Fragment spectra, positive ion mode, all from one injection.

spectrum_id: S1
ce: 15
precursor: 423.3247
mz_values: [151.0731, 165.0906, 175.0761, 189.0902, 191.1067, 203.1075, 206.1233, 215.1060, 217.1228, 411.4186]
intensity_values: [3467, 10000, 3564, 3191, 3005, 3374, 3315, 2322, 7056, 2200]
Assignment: Ion formula probably C29H43O2+. It comes off at 11.6 min.
Peak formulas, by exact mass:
  217.1228 = C14H17O2+
  215.1060 = C14H15O2+
  203.1075 = C13H15O2+
  191.1067 = C12H15O2+
  189.0902 = C12H13O2+
  175.0761 = C11H11O2+
  165.0906 = C10H13O2+

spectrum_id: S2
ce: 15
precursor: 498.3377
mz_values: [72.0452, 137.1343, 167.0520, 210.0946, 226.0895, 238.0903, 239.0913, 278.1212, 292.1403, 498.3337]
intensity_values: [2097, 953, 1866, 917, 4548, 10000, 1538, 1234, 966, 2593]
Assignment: Ion formula probably C31H48NO2S+. It comes off at 11.7 min.
Peak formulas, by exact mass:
  278.1212 = C15H20NO2S+
  238.0903 = C12H16NO2S+
  226.0895 = C11H16NO2S+
  210.0946 = C11H16NOS+
  167.0520 = C9H11OS+
  72.0452 = C3H6NO+

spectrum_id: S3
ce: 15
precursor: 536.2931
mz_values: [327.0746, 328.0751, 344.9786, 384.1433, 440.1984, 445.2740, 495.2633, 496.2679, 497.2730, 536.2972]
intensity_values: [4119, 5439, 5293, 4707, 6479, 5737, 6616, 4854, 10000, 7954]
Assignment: Ion formula probably C31H47KNO2S+. Another ion of the same compound would help confirm this. It comes off at 11.7 min.

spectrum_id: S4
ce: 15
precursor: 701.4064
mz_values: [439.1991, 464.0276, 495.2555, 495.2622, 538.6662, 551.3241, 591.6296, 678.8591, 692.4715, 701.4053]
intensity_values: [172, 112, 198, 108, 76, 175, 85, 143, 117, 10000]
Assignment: Ion formula probably C42H63KO4P+. Another ion of the same compound would help confirm this. It comes off at 11.7 min.

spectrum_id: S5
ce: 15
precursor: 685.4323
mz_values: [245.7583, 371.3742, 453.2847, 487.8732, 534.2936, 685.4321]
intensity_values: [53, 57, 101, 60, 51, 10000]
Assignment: The ion is C42H63NaO4P+. Another ion of the same compound would help confirm this. It comes off at 11.8 min.

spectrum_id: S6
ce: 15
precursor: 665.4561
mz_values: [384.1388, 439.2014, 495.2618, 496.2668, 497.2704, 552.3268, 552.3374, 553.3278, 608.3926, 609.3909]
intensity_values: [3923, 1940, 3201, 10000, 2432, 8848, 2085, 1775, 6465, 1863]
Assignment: Ion formula probably C42H64O4P+. What was isolated is the M+2 isotope of that ion. It comes off at 11.9 min.

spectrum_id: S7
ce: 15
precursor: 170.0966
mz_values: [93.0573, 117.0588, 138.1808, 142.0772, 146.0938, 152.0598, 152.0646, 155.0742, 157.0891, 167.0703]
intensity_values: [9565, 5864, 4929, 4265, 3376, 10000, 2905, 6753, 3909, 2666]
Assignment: Ion formula probably C12H12N+. It comes off at 11.9 min.

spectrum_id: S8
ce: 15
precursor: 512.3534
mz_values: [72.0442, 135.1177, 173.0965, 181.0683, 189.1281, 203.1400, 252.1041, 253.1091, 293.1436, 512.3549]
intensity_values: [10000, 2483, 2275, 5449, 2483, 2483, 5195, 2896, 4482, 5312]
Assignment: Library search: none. No formula scored well. It comes off at 12.0 min.

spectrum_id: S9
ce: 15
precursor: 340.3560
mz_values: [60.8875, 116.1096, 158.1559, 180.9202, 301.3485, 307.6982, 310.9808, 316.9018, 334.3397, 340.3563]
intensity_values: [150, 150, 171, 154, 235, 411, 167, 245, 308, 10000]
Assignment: The ion is C22H46NO+. This scan alone may not settle the call. It comes off at 12.2 min.

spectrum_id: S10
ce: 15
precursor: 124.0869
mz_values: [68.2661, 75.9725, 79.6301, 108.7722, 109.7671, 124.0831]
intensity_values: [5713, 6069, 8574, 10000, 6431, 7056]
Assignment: Ion formula probably C6H10N3+. This scan alone may not settle the call. Much of the strong signal is not assigned to this ion. It comes off at 12.2 min.

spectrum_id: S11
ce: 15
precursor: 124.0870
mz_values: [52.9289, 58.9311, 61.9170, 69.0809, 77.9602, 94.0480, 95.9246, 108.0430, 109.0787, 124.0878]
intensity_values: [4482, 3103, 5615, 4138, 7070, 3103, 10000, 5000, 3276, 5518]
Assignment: The ion is C6H10N3+. This scan alone may not settle the call. Much of the strong signal is not assigned to this ion. It comes off at 12.4 min.

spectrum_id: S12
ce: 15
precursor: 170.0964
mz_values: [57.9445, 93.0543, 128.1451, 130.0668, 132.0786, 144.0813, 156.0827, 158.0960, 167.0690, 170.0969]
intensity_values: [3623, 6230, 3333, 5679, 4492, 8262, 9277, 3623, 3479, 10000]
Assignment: The ion is C12H12N+. This scan alone may not settle the call. Much of the strong signal is not assigned to this ion. It comes off at 12.7 min.

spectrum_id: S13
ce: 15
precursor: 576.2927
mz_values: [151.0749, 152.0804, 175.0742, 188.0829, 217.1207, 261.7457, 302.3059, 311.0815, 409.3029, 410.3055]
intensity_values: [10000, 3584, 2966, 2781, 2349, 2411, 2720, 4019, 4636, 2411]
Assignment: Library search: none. No formula scored well. It comes off at 13.0 min.

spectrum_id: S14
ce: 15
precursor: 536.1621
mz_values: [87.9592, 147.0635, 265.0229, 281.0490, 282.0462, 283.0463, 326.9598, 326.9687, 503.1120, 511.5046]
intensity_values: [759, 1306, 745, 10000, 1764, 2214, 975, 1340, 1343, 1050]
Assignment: Reads as siloxane background ion. This scan alone may not settle the call. It comes off at 13.0 min.

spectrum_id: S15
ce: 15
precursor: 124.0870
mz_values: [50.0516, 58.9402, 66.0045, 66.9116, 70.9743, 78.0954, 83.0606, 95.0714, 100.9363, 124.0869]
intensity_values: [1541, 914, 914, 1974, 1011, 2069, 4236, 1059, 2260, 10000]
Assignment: Ion formula probably C6H10N3+. This scan alone may not settle the call. It comes off at 13.3 min.

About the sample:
Instrument: Waters SYNAPT G2-S
